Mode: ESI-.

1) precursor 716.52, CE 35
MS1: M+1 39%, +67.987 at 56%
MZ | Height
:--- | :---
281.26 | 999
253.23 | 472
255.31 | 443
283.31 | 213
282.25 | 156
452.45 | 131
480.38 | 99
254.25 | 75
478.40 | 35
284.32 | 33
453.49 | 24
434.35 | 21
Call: Composition C39H75NO8P-; not identified further. A better scan would help confirm this. tR 85.2 min.

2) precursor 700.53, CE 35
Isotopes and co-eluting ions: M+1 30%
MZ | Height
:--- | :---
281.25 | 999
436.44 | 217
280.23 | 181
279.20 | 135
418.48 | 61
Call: Tentative composition C39H75NO7P-. tR 85.2 min.

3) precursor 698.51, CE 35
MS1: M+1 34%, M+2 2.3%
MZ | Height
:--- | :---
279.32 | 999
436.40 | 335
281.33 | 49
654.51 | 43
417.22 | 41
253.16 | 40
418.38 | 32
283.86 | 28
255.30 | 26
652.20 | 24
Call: Tentative composition C39H73NO7P-. This ion alone may not settle the call. tR 85.2 min.

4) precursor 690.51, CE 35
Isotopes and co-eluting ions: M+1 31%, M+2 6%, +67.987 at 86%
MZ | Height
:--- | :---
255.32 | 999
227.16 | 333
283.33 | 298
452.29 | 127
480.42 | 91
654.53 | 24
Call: Tentative composition C37H73NO8P-. tR 85.1 min.

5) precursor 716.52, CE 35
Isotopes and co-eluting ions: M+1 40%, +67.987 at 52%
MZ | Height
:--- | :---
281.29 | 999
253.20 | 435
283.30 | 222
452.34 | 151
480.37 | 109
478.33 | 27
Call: Composition C39H75NO8P-; not identified further. A better scan would help confirm this. tR 85.4 min.

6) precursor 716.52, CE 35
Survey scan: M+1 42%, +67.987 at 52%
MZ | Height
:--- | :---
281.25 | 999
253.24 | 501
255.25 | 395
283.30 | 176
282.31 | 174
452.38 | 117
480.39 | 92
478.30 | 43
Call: Likely formula C39H76NO8P ([M-H]-, ion C39H75NO8P-). Likely class: Glycerophospholipids. A better scan would help confirm this. (p = 0.93). tR 85.2 min.

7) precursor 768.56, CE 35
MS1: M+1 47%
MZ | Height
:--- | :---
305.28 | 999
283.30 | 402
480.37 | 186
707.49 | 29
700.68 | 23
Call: Tentative composition C43H79NO8P-. A better scan would help confirm this. tR 85.1 min.

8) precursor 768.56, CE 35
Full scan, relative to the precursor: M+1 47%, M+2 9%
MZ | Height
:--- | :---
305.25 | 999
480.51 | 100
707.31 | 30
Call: Likely formula C43H80NO8P ([M-H]-, ion C43H79NO8P-). (p = 0.75). tR 85.2 min.

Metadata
Listed for the study as a whole: food metagenome, blank sample
Acquired on: LTQ-FT (Thermo Fisher Scientific)
Run details: food: Cheeses (processed); organism: food metagenome
Dataset: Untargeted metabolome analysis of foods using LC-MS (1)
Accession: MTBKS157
